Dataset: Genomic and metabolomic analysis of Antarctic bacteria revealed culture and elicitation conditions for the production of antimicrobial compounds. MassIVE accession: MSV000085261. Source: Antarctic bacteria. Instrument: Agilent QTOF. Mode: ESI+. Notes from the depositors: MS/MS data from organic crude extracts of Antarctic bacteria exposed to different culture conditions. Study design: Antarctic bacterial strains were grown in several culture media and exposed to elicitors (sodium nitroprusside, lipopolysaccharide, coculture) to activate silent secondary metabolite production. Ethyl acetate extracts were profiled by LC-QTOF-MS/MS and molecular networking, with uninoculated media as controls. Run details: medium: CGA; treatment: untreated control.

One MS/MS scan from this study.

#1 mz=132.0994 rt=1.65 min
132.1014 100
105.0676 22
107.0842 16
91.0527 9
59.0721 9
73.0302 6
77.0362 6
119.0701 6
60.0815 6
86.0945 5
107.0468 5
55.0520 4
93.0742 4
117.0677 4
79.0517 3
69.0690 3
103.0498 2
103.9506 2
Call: Precursor loses CH2O2 to 86.0945. Fragments with one fitting formula: 86.0945 C5H12N+, 69.0690 C5H9+, 60.0815 C3H10N+.
